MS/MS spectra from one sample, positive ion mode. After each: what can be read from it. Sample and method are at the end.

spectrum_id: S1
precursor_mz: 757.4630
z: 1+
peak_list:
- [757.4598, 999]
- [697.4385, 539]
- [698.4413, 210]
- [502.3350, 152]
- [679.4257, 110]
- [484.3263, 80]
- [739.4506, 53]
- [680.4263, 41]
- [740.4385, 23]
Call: Best ion formula, uncertain: C42H65N2O10+. This scan alone may not settle the call. (p = 0.86). RT 430 s.
Annotated peaks: m/z 757.4598 C42H65N2O10+ (precursor) | m/z 739.4506 C42H63N2O9+ | m/z 697.4385 C40H61N2O8+ | m/z 679.4257 C37H61NO10+• | m/z 502.3350 C26H48NO8+ | m/z 484.3263 C26H46NO7+

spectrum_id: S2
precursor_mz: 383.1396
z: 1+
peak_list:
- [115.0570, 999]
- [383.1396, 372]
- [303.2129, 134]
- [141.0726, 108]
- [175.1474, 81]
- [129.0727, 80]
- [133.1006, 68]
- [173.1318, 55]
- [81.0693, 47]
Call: Small ions: 173.1318 C13H17+, 133.1006 C10H13+. RT 434 s.

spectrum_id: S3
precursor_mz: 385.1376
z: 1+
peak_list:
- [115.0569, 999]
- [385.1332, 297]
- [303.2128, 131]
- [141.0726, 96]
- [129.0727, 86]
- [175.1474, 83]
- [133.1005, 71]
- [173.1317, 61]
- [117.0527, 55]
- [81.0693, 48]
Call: Small ions: 173.1317 C13H17+, 133.1005 C10H13+. RT 434 s.

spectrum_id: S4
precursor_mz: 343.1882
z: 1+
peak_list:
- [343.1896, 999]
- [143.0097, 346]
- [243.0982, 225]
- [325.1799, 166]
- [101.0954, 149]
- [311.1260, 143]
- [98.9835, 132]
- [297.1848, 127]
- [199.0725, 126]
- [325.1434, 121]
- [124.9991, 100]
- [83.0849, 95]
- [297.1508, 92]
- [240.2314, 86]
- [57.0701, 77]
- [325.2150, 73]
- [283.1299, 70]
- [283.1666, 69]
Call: Precursor loses C2H4O2 to 283.1666. Small ions: 101.0954 C6H13O+, 83.0849 C6H11+, 57.0701 C4H9+. RT 436 s.

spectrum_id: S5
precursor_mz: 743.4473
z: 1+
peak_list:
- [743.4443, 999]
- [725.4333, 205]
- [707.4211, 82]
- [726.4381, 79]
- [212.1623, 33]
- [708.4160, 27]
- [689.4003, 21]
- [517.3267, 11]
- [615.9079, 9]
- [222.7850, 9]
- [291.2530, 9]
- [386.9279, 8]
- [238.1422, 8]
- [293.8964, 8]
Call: Best ion formula, uncertain: C41H63N2O10+. (p = 0.60). RT 438 s.
Annotated peaks: m/z 743.4443 C41H63N2O10+ (precursor) | m/z 725.4333 C41H61N2O9+ | m/z 707.4211 C41H59N2O8+ | m/z 517.3267 C29H45N2O6+ | m/z 238.1422 C13H20NO3+

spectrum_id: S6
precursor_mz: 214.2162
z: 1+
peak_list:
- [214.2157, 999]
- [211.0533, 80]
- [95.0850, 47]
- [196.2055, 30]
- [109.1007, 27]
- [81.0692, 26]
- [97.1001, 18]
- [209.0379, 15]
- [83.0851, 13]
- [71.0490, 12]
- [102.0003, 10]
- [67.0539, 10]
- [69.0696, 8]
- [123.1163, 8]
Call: Likely formula C13H27NO ([M+H]+, ion C13H28NO+). (p = 0.83). RT 445 s.
Annotated peaks: m/z 214.2157 C13H28NO+ (precursor) | m/z 196.2055 C13H26N+ | m/z 109.1007 C8H13+ | m/z 97.1001 C7H13+ | m/z 95.0850 C7H11+ | m/z 83.0851 C6H11+ | m/z 81.0692 C6H9+ | m/z 71.0490 C4H7O+ | m/z 69.0696 C5H9+ | m/z 67.0539 C5H7+

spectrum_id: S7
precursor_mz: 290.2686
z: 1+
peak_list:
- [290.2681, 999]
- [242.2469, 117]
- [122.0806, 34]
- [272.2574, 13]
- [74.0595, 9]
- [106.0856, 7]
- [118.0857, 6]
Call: [M+H]+ of C16H35NO3; a weak lead is N,N-bis(2-hydroxyethyl)dodecan-1-amine oxide, CCCCCCCCCCCC[N+]([O-])(CCO)CCO or something close to it. (p = 0.67). RT 448 s.
Possible structures for C16H35NO3 [M+H]+ (probability): N,N-bis(2-hydroxyethyl)dodecan-1-amine oxide, CCCCCCCCCCCC[N+]([O-])(CCO)CCO 67% | other 33%
Annotated peaks: m/z 290.2681 C16H36NO3+ (precursor) | m/z 272.2574 C16H34NO2+ | m/z 242.2469 C15H32NO+ | m/z 122.0806 C4H12NO3+ | m/z 118.0857 C5H12NO2+ | m/z 106.0856 C4H12NO2+ | m/z 74.0595 C3H8NO+

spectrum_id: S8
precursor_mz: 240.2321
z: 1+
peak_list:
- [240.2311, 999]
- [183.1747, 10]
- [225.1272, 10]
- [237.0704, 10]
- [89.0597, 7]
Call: Best ion formula, uncertain: C15H30NO+. This scan alone may not settle the call. RT 450 s.

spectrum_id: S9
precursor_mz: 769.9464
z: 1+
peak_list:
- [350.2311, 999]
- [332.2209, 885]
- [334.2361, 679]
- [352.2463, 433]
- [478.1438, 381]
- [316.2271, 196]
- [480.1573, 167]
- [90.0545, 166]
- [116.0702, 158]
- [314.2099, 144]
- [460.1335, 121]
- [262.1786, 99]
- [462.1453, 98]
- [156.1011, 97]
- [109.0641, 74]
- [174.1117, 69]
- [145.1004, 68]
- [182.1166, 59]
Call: Small ions: 174.1117 C8H16NO3+, 156.1011 C8H14NO2+, 145.1004 C11H13+, 116.0702 C5H10NO2+, 109.0641 C7H9O+, 90.0545 C3H8NO2+. RT 452 s.

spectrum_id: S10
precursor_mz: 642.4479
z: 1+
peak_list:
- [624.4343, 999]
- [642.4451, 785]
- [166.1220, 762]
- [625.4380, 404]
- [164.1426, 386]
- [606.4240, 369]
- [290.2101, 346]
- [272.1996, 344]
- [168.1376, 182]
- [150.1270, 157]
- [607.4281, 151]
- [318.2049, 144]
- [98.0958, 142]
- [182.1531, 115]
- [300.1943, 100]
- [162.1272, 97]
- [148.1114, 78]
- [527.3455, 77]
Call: Likely formula C37H59N3O6 ([M+H]+, ion C37H60N3O6+). (p = 0.70). RT 453 s.
Annotated peaks: m/z 642.4451 C37H60N3O6+ (precursor) | m/z 624.4343 C37H58N3O5+ | m/z 606.4240 C37H56N3O4+ | m/z 527.3455 C31H47N2O5+ | m/z 318.2049 C19H28NO3+ | m/z 300.1943 C19H26NO2+ | m/z 290.2101 C18H28NO2+ | m/z 272.1996 C18H26NO+ | m/z 182.1531 C11H20NO+ | m/z 168.1376 C10H18NO+ | m/z 166.1220 C10H16NO+ | m/z 164.1426 C11H18N+ | m/z 162.1272 C11H16N+ | m/z 150.1270 C10H16N+ | m/z 148.1114 C10H14N+ | m/z 98.0958 C6H12N+

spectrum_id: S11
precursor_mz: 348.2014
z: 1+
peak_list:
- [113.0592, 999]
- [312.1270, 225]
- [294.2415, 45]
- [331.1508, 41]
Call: Likely formula C16H26O7 ([M+NH4]+, ion C16H30NO7+). (p = 0.76). RT 457 s.
Possible structures for C16H26O7 [M+NH4]+ (probability): Tetraethylene glycol dimethacrylate, C=C(C)C(=O)OCCOCCOCCOCCOC(=O)C(=C)C 50% | other 50%
Annotated peaks: m/z 113.0592 C6H9O2+

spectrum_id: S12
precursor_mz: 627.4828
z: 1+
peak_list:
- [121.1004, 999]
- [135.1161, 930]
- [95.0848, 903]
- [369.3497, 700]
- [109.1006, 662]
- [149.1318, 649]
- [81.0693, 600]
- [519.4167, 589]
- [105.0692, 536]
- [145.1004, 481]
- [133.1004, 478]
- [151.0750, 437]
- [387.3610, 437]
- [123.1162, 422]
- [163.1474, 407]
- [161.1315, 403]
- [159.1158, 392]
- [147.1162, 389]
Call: Likely formula C36H66O8 ([M+H]+, ion C36H67O8+). (p = 0.83). RT 459 s.
Annotated peaks: m/z 387.3610 C27H47O+ | m/z 163.1474 C12H19+ | m/z 161.1315 C12H17+ | m/z 159.1158 C12H15+ | m/z 151.0750 C9H11O2+ | m/z 149.1318 C11H17+ | m/z 147.1162 C11H15+ | m/z 145.1004 C11H13+ | m/z 135.1161 C10H15+ | m/z 133.1004 C10H13+ | m/z 123.1162 C9H15+ | m/z 121.1004 C9H13+ | m/z 109.1006 C8H13+ | m/z 105.0692 C8H9+ | m/z 95.0848 C7H11+ | m/z 81.0693 C6H9+

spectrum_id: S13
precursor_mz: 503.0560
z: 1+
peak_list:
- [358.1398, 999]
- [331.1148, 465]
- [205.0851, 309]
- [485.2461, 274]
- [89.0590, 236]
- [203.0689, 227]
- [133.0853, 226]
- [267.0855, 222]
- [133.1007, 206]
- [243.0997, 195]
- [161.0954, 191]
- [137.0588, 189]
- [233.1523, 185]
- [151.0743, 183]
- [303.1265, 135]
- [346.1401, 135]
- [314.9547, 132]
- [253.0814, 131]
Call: Small ions: 133.1007 C10H13+, 133.0853 C6H13O3+, 89.0590 C4H9O2+. RT 461 s.

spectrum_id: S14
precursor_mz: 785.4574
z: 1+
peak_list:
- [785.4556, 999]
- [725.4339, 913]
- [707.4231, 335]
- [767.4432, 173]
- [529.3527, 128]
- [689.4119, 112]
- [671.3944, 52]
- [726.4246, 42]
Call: Precursor loses H2O to 767.4432, C2H4O2 to 725.4339. RT 463 s.

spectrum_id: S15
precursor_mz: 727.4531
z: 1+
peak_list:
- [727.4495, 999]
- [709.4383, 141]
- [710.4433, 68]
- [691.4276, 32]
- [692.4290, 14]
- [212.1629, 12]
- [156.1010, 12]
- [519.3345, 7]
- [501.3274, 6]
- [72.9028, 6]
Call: Likely formula C41H62N2O9 ([M+H]+, ion C41H63N2O9+). (p = 0.76). RT 464 s.
Annotated peaks: m/z 727.4495 C41H63N2O9+ (precursor) | m/z 709.4383 C41H61N2O8+ | m/z 691.4276 C41H59N2O7+ | m/z 212.1629 C12H22NO2+ | m/z 156.1010 C8H14NO2+

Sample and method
Source given for the study: environmental samples
Acquired on: LTQ Orbitrap Elite
Sample: method: LC-MS/MS positive mode, LTQ Orbitrap Elite; material: seawater or river water; setting: pier ocean water; latitude and longitude as deposited: 32.87 N, 117.26 W; extract: PPL solid-phase extraction
Project: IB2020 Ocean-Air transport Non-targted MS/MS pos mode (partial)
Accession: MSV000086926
